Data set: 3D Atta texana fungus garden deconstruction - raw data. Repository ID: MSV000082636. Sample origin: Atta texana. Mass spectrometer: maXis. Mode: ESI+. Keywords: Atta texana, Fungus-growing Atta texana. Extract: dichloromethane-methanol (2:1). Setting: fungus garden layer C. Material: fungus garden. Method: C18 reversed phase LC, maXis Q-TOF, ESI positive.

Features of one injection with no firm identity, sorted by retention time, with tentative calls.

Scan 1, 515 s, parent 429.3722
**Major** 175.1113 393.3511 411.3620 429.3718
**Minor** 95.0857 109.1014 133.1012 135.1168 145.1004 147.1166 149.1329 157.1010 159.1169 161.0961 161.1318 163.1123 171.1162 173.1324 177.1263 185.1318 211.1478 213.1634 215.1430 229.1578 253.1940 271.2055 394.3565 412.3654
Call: Neutral losses: H2O to 411.3620, 2 H2O to 393.3511. Tentatively CCC(CCC(C)C1CCC2C3C(=O)C=C4CC(O)CCC4(C)C3CCC12C)C(C)C or a related isomer (C29H48O2, [M+H]+). Class: Steroids and steroid derivatives. (p = 0.51).
Possible structures for C29H48O2 [M+H]+ (probability): 0.35 CCC(CCC(C)C1CCC2C3C(=O)C=C4CC(O)CCC4(C)C3CCC12C)C(C)C | 0.07 CCC(CCC(C)C1CCC2C3C(C=O)=C4CC(O)CCC4(C)C3CCC12C)C(C)C | 0.05 Stigmastane-3,6-dione, CCC(CCC(C)C1CCC2C3CC(=O)C4CC(=O)CCC4(C)C3CCC12C)C(C)C | 0.53 something else

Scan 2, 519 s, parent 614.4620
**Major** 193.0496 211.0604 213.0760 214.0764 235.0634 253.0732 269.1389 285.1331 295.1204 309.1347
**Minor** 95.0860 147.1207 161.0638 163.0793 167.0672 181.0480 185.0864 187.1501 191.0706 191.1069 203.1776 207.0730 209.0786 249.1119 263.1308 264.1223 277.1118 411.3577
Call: By mass alone: 95.0860 C7H11+. Formula: undetermined. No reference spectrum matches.

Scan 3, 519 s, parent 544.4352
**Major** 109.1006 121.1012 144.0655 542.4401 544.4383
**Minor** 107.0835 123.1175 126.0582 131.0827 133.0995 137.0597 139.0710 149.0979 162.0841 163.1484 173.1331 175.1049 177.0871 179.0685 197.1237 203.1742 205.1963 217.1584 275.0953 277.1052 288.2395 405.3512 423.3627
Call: Assigned ions: 144.0655 C6H10NO3+, 121.1012 C9H13+, 109.1006 C8H13+. Best ion formula, uncertain: C34H58NO4+.

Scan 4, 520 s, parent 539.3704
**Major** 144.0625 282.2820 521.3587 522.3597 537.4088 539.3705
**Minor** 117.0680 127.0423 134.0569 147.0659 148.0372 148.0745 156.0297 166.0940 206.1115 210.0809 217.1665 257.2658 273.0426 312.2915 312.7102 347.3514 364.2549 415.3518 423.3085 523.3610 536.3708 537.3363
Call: Neutral losses: H2O to 521.3587. Best ion formula, uncertain: C32H52NaO5+.

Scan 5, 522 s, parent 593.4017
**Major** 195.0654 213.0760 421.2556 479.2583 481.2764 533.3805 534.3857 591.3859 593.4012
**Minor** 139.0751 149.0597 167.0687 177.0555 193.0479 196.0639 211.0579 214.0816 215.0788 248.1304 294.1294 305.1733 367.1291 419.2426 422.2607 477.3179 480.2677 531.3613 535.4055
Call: Neutral losses: C2H4O2 to 533.3805. [M+Na]+ of C32H58O8; best candidate, uncertain: tris(2-ethylhexyl) 2-acetyloxypropane-1,2,3-tricarboxylate, CCCCC(CC)COC(=O)CC(CC(=O)OCC(CC)CCCC)(OC(C)=O)C(=O)OCC(CC)CCCC. Class: Carboxylic acids and derivatives. (p = 0.57).
Possible structures for C32H58O8 [M+Na]+ (probability): 0.57 tris(2-ethylhexyl) 2-acetyloxypropane-1,2,3-tricarboxylate, CCCCC(CC)COC(=O)CC(CC(=O)OCC(CC)CCCC)(OC(C)=O)C(=O)OCC(CC)CCCC | 0.06 CC(=O)OC(CC(=O)OCCCCCC(C)C)(CC(=O)OCCCCCC(C)C)C(=O)OCCCCCC(C)C | 0.37 something else

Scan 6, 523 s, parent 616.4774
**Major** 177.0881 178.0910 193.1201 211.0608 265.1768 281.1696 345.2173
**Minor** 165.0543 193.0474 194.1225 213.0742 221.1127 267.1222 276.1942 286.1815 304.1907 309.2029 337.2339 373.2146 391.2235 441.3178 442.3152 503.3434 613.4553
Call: Reads as siloxane background ion. This scan alone may not settle the call. (p = 0.93)

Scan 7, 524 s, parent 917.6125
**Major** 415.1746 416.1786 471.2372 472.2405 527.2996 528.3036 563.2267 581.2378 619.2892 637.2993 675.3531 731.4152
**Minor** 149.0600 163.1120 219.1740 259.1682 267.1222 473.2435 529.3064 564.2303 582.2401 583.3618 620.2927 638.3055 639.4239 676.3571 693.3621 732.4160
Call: [M+H]+ of C56H84O10; best candidate, uncertain: CC(C)(C)c1cc(CCC(=O)OCC(CO)(COC(=O)CCc2cc(C(C)(C)C)c(O)c(C(C)(C)C)c2)COC(=O)CCc2cc(C(C)(C)C)c(O)c(C(C)(C)C)c2)cc(C(C)(C)C)c1O. This scan alone may not settle the call. (p = 0.68).
Possible structures for C56H84O10 [M+H]+ (probability): 0.68 CC(C)(C)c1cc(CCC(=O)OCC(CO)(COC(=O)CCc2cc(C(C)(C)C)c(O)c(C(C)(C)C)c2)COC(=O)CCc2cc(C(C)(C)C)c(O)c(C(C)(C)C)c2)cc(C(C)(C)C)c1O | 0.32 something else

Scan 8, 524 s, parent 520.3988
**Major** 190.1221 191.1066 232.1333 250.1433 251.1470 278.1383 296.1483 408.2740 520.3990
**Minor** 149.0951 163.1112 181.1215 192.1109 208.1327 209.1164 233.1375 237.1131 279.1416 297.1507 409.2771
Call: Ranked ion formulas (unconfirmed): C31H54NO5+, score 0.85. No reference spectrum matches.

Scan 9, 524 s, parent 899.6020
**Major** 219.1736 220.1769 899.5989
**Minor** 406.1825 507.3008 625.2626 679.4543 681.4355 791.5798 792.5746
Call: Best ion formula, uncertain: C56H83O9+. (p = 0.67).
Possible structures for C56H84O10 [M+H-H2O]+ (probability): 0.32 CC(C)(C)c1cc(CCC(=O)OCC(CO)(COC(=O)CCc2cc(C(C)(C)C)c(O)c(C(C)(C)C)c2)COC(=O)CCc2cc(C(C)(C)C)c(O)c(C(C)(C)C)c2)cc(C(C)(C)C)c1O | 0.68 something else

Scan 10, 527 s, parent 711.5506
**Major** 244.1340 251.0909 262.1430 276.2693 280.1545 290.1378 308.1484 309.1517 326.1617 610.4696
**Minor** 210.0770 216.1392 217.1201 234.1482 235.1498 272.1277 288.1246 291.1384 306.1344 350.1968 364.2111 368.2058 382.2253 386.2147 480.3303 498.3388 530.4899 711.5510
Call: Ranked ion formulas (unconfirmed): C40H75N2O8+, score 0.32. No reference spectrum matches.

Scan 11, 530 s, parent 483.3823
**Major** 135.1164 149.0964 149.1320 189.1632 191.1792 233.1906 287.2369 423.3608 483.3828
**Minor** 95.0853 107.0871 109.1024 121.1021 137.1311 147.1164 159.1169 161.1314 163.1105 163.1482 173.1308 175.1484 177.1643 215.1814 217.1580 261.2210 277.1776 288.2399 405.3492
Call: Neutral losses: C2H4O2 to 423.3608. Tentatively CC(=O)OC1CCC2(C)C(CCC3(C)C2C(=O)C=C2C4C(C)C(C)CCC4(C)CCC23C)C1(C)C or a related isomer (C32H50O3, [M+H]+). Class: Prenol lipids. (p = 0.50).
Possible structures for C32H50O3 [M+H]+ (probability): 0.17 CC(=O)OC1CCC2(C)C(CCC3(C)C2C(=O)C=C2C4C(C)C(C)CCC4(C)CCC23C)C1(C)C | 0.09 CC(=O)OC1CCC2(C)C(CCC3(C)C2C(=O)C=C2C4CC(C)(C)CCC4(C)CCC23C)C1(C)C | 0.04 CC(=O)OC1CCC2(C)C3=CC(=O)C4C5CC(C)(C)CCC5(C)CCC4(C)C3(C)CCC2C1(C)C | 0.04 CC(=O)OC1CCC2(C)C(CCC3(C)C2C(=O)C=C2C4C(C(C)C)CCC4(C)CCC23C)C1(C)C | 0.66 something else

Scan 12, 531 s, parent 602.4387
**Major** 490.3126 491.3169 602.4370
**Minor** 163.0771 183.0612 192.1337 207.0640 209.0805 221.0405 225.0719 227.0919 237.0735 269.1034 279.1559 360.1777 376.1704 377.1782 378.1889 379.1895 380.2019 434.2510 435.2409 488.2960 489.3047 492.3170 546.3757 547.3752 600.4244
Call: Best ion formula, uncertain: C34H61NNaO6+. This scan alone may not settle the call. (p = 0.82)

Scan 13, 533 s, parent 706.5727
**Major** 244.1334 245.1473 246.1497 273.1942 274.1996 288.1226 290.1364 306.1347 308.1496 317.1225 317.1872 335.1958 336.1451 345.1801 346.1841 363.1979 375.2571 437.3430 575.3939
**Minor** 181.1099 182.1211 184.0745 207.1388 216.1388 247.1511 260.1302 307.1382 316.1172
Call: Best ion formula, uncertain: C39H81NO7P+. This scan alone may not settle the call.

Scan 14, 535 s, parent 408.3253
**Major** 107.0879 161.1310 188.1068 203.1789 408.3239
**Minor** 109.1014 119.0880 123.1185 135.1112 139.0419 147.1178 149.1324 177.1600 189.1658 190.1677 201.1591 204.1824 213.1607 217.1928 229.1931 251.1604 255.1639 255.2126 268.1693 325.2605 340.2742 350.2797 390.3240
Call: Best ion formula, uncertain: C28H42NO+.

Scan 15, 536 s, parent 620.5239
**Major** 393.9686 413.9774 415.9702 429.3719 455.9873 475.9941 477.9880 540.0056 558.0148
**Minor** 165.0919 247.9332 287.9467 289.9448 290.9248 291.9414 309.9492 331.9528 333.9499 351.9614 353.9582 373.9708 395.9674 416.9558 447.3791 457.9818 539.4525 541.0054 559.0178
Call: Best ion formula, uncertain: C38H70NO5+. Some main peaks are unassigned, so the spectrum may be mixed.

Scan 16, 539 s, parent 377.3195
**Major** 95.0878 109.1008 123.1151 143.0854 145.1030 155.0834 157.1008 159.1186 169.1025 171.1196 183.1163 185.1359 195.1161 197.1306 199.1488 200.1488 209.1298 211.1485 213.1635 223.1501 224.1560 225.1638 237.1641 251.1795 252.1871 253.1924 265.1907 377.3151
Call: Assigned ions: 183.1163 C14H15+, 157.1008 C12H13+. Best ion formula, uncertain: C28H41+. (p = 0.73).
Possible structures (probability): 0.08 CC(C)C(C)C=CC(C)C1CC=C2C3=C(CCC21C)C1(C)CCC(O)CC1=CC3 as [M+H-H2O]+ | 0.07 CC(C)C(C)C=CC(C)C1CCC2C3=CC=C4C=CCCC4(C)C3=CCC21C as [M+H]+ | 0.85 something else

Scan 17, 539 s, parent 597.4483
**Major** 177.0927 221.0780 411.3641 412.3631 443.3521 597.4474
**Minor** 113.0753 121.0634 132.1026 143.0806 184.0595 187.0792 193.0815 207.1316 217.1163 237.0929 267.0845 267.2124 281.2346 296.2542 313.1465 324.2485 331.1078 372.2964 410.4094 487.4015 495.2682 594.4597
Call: By mass alone: 143.0806 C6H11N2O2+, 132.1026 C6H14NO2+. Formula: undetermined. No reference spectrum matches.

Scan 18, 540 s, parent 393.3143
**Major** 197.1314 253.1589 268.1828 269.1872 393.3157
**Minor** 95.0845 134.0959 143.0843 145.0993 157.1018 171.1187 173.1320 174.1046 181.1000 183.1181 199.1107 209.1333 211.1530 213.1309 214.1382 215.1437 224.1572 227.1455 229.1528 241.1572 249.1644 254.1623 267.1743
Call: Best ion formula, uncertain: C28H41O+. This scan alone may not settle the call. (p = 0.84).
Possible structures for C28H40O [M+H]+ (probability): 0.34 Ergosta-4,6,8(14),22-tetraen-3-one, CC(C)C(C)C=CC(C)C1CCC2=C3C=CC4=CC(=O)CCC4(C)C3CCC21C | 0.05 C=C1C(=CC=C2CCCC3(C)C2CCC3C(C)C=CC=CC=O)CC(C)CC1C | 0.61 something else

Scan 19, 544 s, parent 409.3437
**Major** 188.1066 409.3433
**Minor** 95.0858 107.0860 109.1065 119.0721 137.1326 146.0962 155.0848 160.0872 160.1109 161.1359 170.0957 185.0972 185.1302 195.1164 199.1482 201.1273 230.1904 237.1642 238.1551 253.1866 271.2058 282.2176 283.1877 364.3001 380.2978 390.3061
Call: By mass alone: 170.0957 C12H12N+, 155.0848 C12H11+, 146.0962 C10H12N+, 107.0860 C8H11+, 95.0858 C7H11+. Formula: undetermined. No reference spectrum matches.
